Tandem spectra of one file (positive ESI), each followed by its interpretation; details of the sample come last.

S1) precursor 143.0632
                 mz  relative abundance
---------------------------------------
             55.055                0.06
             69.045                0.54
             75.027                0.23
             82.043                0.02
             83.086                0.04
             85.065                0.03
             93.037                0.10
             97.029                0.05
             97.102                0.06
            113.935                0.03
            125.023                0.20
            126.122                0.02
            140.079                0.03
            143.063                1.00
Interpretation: C6H11N2S+; most likely C6H10N2S as [M+H]+. No structure assigned. A better scan would help confirm this. Retention time: 656 s.
Candidates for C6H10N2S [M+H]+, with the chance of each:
  3-imidazol-1-ylpropane-1-thiol, SCCCn1ccnc1: 17%
  not listed: 83%
Peak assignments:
  143.063 = C6H11N2S+ precursor
  83.086 = C6H11+ (N2S lost)
  75.027 = C3H7S+ (C3H4N2 lost)
  69.045 = C3H5N2+ (C3H6S lost)
  55.055 = C4H7+ (C2H4N2S lost)

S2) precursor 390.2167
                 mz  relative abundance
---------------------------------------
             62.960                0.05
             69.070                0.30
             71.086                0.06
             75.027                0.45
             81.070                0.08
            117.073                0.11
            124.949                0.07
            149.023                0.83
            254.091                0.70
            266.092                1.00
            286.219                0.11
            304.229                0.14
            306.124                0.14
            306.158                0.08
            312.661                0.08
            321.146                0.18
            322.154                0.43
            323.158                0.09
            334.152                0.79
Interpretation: Mass differences fit C5H8 to 322.154. Small ions: 81.070 C6H9+, 71.086 C5H11+, 69.070 C5H9+. Retention time: 658 s.

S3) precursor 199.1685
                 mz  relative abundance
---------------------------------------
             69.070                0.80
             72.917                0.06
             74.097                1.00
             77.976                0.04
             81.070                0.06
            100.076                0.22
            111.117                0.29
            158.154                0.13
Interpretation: C12H23O2+; most likely C12H22O2 as [M+H]+. No structure assigned. Retention time: 658 s.

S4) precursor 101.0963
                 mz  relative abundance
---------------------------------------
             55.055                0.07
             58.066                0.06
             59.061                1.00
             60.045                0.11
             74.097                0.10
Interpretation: Tentative composition C6H13O+. A better scan would help confirm this. Much of the strong signal is not assigned to this ion. Retention time: 660 s.

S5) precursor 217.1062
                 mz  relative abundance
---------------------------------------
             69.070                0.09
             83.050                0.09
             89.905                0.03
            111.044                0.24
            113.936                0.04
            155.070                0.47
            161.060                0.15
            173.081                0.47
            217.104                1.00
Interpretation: Tentative formulas, best first: C10H17O5+ 0.89. If right, neutral C10H16O5, [M+H]+. Under C10H17O5+: fragment formulas: 173.081 C8H13O4+, 155.070 C8H11O3+, 111.044 C6H7O2+, 83.050 C5H7O+, 69.070 C5H9+. Retention time: 664 s.

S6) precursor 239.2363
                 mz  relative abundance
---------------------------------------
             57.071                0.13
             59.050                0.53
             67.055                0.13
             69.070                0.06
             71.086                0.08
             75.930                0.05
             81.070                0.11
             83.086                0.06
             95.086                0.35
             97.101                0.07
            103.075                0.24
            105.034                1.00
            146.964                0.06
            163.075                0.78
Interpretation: Ion formula C16H31O+; adduct and structure open. Retention time: 667 s.

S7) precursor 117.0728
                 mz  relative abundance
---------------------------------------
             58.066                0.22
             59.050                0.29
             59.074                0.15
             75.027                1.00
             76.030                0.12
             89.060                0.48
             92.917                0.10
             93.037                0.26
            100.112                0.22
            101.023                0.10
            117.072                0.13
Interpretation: Ion formula C6H13S+; adduct and structure open. A better scan would help confirm this. Much of the strong signal is not assigned to this ion. Retention time: 668 s.

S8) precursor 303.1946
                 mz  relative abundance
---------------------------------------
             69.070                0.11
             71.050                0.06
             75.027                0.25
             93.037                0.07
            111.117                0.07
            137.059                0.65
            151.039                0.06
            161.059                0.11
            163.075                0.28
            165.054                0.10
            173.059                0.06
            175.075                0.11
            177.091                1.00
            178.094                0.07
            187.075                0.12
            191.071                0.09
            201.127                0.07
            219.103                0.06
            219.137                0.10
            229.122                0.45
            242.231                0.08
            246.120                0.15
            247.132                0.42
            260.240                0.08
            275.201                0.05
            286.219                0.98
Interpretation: Tentatively CCCC=CC=Cc1c(O)cc(CCC(C)C)c(O)c1C=O or a related isomer (C19H26O3, [M+H]+). Retention time: 671 s.
Candidates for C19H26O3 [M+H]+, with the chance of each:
  CCCC=CC=Cc1c(O)cc(CCC(C)C)c(O)c1C=O: 41%
  not listed: 59%
Peak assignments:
  275.201 = C18H27O2+ (CO lost)
  247.132 = C15H19O3+ (C4H8 lost)
  229.122 = C15H17O2+ (C4H10O lost)
  219.137 = C14H19O2+ (C5H8O lost)
  201.127 = C14H17O+
  191.071 = C11H11O3+
  187.075 = C12H11O2+
  177.091 = C11H13O2+
  175.075 = C11H11O2+
  173.059 = C11H9O2+
  165.054 = C9H9O3+
  163.075 = C10H11O2+
  161.059 = C10H9O2+
  151.039 = C8H7O3+
  137.059 = C8H9O2+
  111.117 = C8H15+
  71.050 = C4H7O+
  69.070 = C5H9+

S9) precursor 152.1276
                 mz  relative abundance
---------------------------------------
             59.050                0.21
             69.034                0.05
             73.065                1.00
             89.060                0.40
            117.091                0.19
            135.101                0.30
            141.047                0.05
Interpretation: [M+NH4]+ of C6H14O3, probably 2-(2-Ethoxyethoxy)ethanol, CCOCCOCCO. Retention time: 672 s.
Candidates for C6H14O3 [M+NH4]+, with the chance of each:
  2-(2-Ethoxyethoxy)ethanol, CCOCCOCCO: 81%
  not listed: 19%
Peak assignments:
  135.101 = C6H15O3+ (NH3 lost)
  117.091 = C6H13O2+ (H2O + NH3 lost)
  89.060 = C4H9O2+ (C2H9NO lost)
  73.065 = C4H9O+ (piece *CCOCC)
  69.034 = C4H5O+ (C2H13NO2 lost)
  59.050 = C3H7O+ (C3H11NO2 lost)

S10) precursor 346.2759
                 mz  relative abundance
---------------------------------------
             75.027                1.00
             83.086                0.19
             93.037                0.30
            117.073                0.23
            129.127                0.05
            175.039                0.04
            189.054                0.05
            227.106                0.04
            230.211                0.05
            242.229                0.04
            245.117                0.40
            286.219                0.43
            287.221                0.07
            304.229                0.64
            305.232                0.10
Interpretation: Mass differences fit C3H6 to 304.229. Small ions: 83.086 C6H11+. Tentative formulas, best first: C19H40NO2S+ 0.13. Retention time: 672 s.

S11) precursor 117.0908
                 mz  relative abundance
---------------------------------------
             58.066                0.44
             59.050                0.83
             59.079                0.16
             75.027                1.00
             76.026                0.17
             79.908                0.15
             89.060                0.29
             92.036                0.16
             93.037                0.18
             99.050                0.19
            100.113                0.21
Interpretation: Tentative composition C6H13O2+. Possibly formed in the source. Much of the strong signal is not assigned to this ion. Retention time: 672 s.

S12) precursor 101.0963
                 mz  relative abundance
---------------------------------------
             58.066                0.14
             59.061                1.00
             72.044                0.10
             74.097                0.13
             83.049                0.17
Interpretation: Tentative composition C6H13O+. A better scan would help confirm this. Much of the strong signal is not assigned to this ion. Retention time: 673 s.

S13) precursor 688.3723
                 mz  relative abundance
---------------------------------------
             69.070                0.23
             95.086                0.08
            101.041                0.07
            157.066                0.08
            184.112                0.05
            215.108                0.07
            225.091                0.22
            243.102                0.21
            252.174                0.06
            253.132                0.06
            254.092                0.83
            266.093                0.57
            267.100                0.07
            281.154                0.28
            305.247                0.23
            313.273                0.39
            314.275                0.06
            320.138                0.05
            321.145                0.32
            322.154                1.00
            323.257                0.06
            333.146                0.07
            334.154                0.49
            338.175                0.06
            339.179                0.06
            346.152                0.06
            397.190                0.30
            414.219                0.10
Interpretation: Tentatively C=CC(C)(C)c1[nH]c2cc(CC=C(C)C)ccc2c1C=C1NC(=O)C2(CC(C=Cc3c(O)cc(CC=C(C)C)c(O)c3C=O)C=CC2C)NC1=O or a related isomer (C43H49N3O5, [M+H]+). Retention time: 673 s.
Candidates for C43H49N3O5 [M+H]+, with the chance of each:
  C=CC(C)(C)c1[nH]c2cc(CC=C(C)C)ccc2c1C=C1NC(=O)C2(CC(C=Cc3c(O)cc(CC=C(C)C)c(O)c3C=O)C=CC2C)NC1=O: 21%
  Cryptoechinuline B, C=CC(C)(C)c1[nH]c2cc(CC=C(C)C)ccc2c1C=C1NC(=O)C2(CC(C)C=CC2C=Cc2c(O)cc(CC=C(C)C)c(O)c2C=O)NC1=O: 16%
  not listed: 63%
Peak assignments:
  397.190 = C26H25N2O2+
  338.175 = C21H24NO3+
  334.154 = C20H20N3O2+
  333.146 = C17H21N2O5+
  322.154 = C19H20N3O2+
  321.145 = C16H21N2O5+
  320.138 = C19H18N3O2+
  313.273 = C19H37O3+
  305.247 = C20H33O2+
  281.154 = C19H21O2+
  266.093 = C15H12N3O2+
  254.092 = C14H12N3O2+
  252.174 = C18H22N+
  243.102 = C15H15O3+
  225.091 = C15H13O2+
  215.108 = C14H15O2+
  184.112 = C13H14N+
  95.086 = C7H11+
  69.070 = C5H9+

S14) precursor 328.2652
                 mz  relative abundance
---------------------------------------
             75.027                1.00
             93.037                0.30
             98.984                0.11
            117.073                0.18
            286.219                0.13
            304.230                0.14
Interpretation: Mass differences fit C3H6 to 286.219. Tentative formulas, best first: C19H38NOS+ 0.26. Retention time: 676 s.

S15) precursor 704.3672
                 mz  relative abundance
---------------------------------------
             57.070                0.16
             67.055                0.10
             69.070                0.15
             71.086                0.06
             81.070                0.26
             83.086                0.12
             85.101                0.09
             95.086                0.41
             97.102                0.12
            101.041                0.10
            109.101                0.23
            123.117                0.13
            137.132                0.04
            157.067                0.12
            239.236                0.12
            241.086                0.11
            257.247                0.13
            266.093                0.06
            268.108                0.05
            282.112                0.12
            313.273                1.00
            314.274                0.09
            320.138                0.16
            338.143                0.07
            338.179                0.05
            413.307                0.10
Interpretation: C43H50N3O6+; most likely C43H49N3O6 as [M+H]+. No structure assigned. A better scan would help confirm this. Retention time: 677 s.
Peak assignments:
  413.307 = C30H39N+•
  320.138 = C19H18N3O2+
  313.273 = C19H37O3+
  282.112 = C17H16NO3+
  268.108 = C15H14N3O2+
  266.093 = C15H12N3O2+
  257.247 = C16H33O2+
  241.086 = C15H13O3+
  239.236 = C16H31O+
  137.132 = C10H17+
  123.117 = C9H15+
  109.101 = C8H13+
  97.102 = C7H13+
  95.086 = C7H11+
  85.101 = C6H13+
  83.086 = C6H11+
  81.070 = C6H9+
  71.086 = C5H11+
  69.070 = C5H9+
  67.055 = C5H7+
  57.070 = C4H9+

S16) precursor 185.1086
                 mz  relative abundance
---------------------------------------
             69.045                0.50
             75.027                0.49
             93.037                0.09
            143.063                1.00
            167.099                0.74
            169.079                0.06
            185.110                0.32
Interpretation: Mass differences fit H2O to 167.099, C3H6 to 143.063. Retention time: 677 s.

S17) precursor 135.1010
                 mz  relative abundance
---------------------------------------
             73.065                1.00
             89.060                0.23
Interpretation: [M+H]+ of C6H14O3, probably 2-(2-Ethoxyethoxy)ethanol, CCOCCOCCO. Retention time: 677 s.
Candidates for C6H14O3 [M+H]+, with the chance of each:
  2-(2-Ethoxyethoxy)ethanol, CCOCCOCCO: 80%
  not listed: 20%
Peak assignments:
  89.060 = C4H9O2+ (C2H6O lost)
  73.065 = C4H9O+ (piece *CCOCC)

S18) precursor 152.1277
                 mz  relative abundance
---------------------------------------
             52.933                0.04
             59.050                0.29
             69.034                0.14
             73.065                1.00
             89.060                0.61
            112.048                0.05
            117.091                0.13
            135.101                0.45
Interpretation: [M+NH4]+ of C6H14O3, probably 2-(2-Ethoxyethoxy)ethanol, CCOCCOCCO. Likely class: Organooxygen compounds. Retention time: 682 s.
Candidates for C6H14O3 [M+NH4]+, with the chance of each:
  2-(2-Ethoxyethoxy)ethanol, CCOCCOCCO: 81%
  not listed: 19%
Peak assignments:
  135.101 = C6H15O3+ (NH3 lost)
  117.091 = C6H13O2+ (H2O + NH3 lost)
  89.060 = C4H9O2+ (C2H9NO lost)
  73.065 = C4H9O+ (piece *CCOCC)
  69.034 = C4H5O+ (C2H13NO2 lost)
  59.050 = C3H7O+ (C3H11NO2 lost)

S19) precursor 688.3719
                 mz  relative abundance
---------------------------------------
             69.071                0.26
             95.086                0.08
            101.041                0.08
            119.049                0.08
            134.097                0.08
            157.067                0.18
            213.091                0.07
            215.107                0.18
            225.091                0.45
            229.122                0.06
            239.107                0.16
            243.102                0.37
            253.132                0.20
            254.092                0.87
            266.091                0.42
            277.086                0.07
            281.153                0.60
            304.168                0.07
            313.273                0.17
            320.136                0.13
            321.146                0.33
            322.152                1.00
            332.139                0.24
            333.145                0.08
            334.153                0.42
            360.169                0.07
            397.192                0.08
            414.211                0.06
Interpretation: Tentatively C=CC(C)(C)c1[nH]c2cc(CC=C(C)C)ccc2c1C=C1NC(=O)C2(CC(C=Cc3c(O)cc(CC=C(C)C)c(O)c3C=O)C=CC2C)NC1=O or a related isomer (C43H49N3O5, [M+H]+). Retention time: 684 s.
Candidates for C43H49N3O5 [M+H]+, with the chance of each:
  C=CC(C)(C)c1[nH]c2cc(CC=C(C)C)ccc2c1C=C1NC(=O)C2(CC(C=Cc3c(O)cc(CC=C(C)C)c(O)c3C=O)C=CC2C)NC1=O: 21%
  Cryptoechinuline B, C=CC(C)(C)c1[nH]c2cc(CC=C(C)C)ccc2c1C=C1NC(=O)C2(CC(C)C=CC2C=Cc2c(O)cc(CC=C(C)C)c(O)c2C=O)NC1=O: 16%
  not listed: 63%
Peak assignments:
  397.192 = C26H25N2O2+
  334.153 = C17H22N2O5+•
  332.139 = C20H18N3O2+
  322.152 = C16H22N2O5+•
  321.146 = C16H21N2O5+
  320.136 = C16H20N2O5+•
  313.273 = C19H37O3+
  304.168 = C21H22NO+
  281.153 = C19H21O2+
  277.086 = C18H13O3+
  266.091 = C15H12N3O2+
  254.092 = C14H12N3O2+
  253.132 = C13H19NO4+•
  243.102 = C15H15O3+
  239.107 = C16H15O2+
  229.122 = C15H17O2+
  225.091 = C15H13O2+
  215.107 = C14H15O2+
  213.091 = C14H13O2+
  134.097 = C9H12N+
  119.049 = C8H7O+
  95.086 = C7H11+
  69.071 = C5H9+

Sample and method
Organisms in the study include: Bacteria, Fungi
Acquired on: Q Exactive Plus
Preparation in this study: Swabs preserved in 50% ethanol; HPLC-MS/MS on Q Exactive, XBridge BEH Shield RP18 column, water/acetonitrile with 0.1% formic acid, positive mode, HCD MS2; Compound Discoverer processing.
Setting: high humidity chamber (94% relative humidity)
Material: building material coupon swab
Title: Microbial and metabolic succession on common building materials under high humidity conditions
Keywords: metabolomics, built environment
